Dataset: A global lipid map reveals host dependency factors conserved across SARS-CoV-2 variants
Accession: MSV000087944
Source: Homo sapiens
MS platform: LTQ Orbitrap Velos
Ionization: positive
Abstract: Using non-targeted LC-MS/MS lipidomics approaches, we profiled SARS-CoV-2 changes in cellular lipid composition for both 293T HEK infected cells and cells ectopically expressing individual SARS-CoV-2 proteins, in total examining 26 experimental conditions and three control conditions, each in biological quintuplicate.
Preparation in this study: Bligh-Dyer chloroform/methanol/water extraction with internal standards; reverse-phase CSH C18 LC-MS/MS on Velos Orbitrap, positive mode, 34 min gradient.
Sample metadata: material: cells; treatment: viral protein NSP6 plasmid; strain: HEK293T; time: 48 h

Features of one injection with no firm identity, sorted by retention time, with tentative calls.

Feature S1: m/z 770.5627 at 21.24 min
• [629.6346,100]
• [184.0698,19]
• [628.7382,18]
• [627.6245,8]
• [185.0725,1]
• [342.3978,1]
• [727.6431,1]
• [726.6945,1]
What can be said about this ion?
Best ion formula, uncertain: C43H79NO8P+. The selected precursor is its M+2 isotope peak.

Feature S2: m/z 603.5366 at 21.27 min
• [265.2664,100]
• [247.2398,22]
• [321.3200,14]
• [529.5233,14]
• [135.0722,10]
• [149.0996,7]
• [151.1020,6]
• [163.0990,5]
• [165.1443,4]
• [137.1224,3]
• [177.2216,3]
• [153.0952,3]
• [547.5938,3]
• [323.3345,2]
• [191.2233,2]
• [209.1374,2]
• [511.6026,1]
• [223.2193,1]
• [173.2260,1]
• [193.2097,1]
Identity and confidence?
Best ion formula, uncertain: C39H71O4+. Much of the strong signal is not assigned to this ion.

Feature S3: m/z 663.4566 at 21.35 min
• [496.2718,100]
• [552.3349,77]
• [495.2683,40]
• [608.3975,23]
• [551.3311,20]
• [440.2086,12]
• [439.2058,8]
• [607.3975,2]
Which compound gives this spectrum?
Likely Tris(2,4-di-tert-butylphenyl)phosphate, CC(C)(C)c1ccc(OP(=O)(Oc2ccc(C(C)(C)C)cc2C(C)(C)C)Oc2ccc(C(C)(C)C)cc2C(C)(C)C)c(C(C)(C)C)c1 (C42H63O4P, [M+H]+).

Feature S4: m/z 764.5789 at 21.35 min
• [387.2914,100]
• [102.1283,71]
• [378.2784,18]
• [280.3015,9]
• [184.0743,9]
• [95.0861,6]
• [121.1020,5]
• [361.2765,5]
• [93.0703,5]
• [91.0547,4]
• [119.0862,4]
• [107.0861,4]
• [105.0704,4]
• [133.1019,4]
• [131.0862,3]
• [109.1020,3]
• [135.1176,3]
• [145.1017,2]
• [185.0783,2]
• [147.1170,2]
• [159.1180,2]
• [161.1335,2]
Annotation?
Fragments with one fitting formula: 121.1020 C9H13+, 102.1283 C6H16N+, 95.0861 C7H11+, 93.0703 C7H9+. Formula: undetermined. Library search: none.

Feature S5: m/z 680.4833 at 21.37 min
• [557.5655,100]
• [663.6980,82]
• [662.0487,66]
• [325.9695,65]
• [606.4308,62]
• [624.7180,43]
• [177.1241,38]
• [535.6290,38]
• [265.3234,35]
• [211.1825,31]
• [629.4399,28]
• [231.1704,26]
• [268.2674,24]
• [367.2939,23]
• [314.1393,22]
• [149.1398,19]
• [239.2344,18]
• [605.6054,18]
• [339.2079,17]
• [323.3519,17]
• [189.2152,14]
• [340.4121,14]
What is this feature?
Ion formula C42H67NO4P+; adduct and structure open. This ion alone may not settle the call. Much of the strong signal is not assigned to this ion.

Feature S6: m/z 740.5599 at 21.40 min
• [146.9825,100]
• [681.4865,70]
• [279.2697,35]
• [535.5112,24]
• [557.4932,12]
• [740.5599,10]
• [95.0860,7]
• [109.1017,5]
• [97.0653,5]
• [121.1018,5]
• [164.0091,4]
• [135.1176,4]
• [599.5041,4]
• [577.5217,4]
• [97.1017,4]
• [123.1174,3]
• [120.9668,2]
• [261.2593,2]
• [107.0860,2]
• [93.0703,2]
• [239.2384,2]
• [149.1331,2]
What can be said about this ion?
Ion C40H80NNaO7P+, likely [M+Na]+ of C40H80NO7P; structure open. Class: Glycerophospholipids. Confidence 0.88.
Fragment ions: 740.5599 precursor; 681.4865 C37H71NaO7P+ loss of C3H9N; 557.4932 C35H66NaO3+; 535.5112 C35H67O3+; 279.2697 C19H35O+; 164.0091 C2H8NNaO4P+; 146.9825 C2H5NaO4P+; 135.1176 C10H15+; 121.1018 C9H13+; 109.1017 C8H13+; 97.0653 C6H9O+; 95.0860 C7H11+

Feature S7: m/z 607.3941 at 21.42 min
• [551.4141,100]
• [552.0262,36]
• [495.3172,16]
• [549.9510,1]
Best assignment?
Best ion formula, uncertain: C38H56O4P+. This scan alone may not settle the call.

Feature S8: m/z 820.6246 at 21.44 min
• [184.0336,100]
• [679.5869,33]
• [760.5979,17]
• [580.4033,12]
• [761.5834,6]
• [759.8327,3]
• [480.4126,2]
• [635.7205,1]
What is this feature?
Best ion formula, uncertain: C48H87NO7P+. This scan alone may not settle the call. Much of the strong signal is not assigned to this ion.

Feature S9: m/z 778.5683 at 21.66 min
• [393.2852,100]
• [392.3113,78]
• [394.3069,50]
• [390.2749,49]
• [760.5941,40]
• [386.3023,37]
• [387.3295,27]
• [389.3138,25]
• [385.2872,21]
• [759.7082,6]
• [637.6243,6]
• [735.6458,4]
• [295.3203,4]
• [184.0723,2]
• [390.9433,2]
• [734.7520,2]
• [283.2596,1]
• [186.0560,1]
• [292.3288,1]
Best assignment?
Best ion formula, uncertain: C45H79NO7P+. The selected precursor is its M+2 isotope peak.

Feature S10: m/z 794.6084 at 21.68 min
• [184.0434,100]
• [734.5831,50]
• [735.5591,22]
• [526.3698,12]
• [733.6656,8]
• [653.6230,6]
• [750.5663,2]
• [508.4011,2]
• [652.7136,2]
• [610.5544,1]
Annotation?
Best ion formula, uncertain: C46H85NO7P+. This scan alone may not settle the call.

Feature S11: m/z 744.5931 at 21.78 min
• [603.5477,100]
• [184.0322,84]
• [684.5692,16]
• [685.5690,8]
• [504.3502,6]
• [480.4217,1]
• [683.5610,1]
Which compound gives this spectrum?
Best ion formula, uncertain: C42H83NO7P+. This scan alone may not settle the call.

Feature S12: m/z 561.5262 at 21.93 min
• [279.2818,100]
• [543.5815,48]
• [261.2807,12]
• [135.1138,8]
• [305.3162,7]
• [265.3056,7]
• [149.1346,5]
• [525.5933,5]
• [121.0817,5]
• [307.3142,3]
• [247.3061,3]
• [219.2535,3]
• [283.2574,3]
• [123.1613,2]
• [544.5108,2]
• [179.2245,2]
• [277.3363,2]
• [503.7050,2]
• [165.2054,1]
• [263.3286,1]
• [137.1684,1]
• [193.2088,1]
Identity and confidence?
Best ion formula, uncertain: C37H69O3+. This scan alone may not settle the call. Much of the strong signal is not assigned to this ion.

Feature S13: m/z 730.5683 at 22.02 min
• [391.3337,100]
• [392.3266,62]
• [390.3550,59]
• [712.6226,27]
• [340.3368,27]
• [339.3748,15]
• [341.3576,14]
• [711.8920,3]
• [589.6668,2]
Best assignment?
Best ion formula, uncertain: C41H79NO7P+. The selected precursor is its M+2 isotope peak.

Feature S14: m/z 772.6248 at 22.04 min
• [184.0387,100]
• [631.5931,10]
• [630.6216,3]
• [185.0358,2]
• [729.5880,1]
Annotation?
Best ion formula, uncertain: C44H87NO7P+. This scan alone may not settle the call. Confidence 0.74.
Fragment ions: 631.5931 C41H77NO3+•; 184.0387 C4H11NO5P+

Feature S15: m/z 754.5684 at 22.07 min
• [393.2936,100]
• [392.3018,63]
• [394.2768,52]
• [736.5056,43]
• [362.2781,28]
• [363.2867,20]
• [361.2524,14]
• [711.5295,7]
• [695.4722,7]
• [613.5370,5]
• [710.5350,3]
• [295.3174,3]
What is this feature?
Best ion formula, uncertain: C43H79NO7P+. The selected precursor is its M+2 isotope peak. Confidence 0.57.
